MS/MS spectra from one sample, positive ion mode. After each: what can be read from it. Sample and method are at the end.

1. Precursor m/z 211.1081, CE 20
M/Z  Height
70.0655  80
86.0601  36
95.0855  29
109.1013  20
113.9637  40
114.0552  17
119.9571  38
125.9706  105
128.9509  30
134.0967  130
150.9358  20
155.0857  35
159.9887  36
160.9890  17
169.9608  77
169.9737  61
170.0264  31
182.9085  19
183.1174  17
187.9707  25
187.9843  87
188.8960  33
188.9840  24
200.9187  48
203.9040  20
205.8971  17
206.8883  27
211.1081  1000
The ion is C10H15N2O3+. A better scan would help confirm this.

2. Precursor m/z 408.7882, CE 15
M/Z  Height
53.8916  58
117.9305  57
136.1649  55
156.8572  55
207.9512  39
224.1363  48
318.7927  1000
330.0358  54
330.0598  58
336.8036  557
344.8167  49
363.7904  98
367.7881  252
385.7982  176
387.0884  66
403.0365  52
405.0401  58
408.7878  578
Likely inorganic or metal-containing ion.

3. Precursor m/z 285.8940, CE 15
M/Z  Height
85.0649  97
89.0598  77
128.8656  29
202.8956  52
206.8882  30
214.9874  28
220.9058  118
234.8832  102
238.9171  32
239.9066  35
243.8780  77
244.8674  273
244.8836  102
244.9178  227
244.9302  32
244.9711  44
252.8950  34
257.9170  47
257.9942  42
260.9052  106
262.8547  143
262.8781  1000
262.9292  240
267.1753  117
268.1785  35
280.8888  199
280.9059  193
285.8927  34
Likely inorganic or metal-containing ion.

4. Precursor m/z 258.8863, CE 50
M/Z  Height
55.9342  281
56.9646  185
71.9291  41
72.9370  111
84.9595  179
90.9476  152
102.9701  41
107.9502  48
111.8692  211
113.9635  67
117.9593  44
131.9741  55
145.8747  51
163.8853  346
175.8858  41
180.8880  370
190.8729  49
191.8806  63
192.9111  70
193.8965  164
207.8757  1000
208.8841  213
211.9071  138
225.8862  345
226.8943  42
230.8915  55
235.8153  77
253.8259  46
Likely inorganic or metal-containing ion.

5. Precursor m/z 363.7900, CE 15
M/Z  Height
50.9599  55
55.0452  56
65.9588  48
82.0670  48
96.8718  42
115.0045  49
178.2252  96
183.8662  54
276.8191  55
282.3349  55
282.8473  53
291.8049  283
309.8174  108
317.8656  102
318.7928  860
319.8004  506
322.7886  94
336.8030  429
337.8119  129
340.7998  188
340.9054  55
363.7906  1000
Likely inorganic or metal-containing ion.

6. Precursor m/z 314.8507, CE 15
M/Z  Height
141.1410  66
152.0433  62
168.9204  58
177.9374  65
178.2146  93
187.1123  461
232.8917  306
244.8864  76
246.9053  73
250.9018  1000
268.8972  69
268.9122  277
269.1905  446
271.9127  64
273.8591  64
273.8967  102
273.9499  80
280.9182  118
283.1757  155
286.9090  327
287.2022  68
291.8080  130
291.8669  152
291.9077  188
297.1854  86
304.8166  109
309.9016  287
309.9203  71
Likely inorganic or metal-containing ion. A better scan would help confirm this.

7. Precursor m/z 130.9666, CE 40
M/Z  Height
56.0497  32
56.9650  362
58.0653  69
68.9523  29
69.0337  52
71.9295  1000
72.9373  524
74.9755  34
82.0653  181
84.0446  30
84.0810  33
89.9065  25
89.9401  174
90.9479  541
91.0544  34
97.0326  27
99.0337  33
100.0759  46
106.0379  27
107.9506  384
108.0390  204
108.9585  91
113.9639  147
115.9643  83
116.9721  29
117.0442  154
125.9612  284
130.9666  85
Likely inorganic or metal-containing ion.

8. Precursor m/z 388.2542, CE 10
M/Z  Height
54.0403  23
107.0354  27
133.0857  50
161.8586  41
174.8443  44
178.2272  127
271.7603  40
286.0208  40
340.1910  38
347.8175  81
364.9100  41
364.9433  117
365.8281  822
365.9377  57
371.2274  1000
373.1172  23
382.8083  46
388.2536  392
Best ion formula, uncertain: C16H38NO9+. A better scan would help confirm this.

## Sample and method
Study organism: Homo sapiens
Dataset: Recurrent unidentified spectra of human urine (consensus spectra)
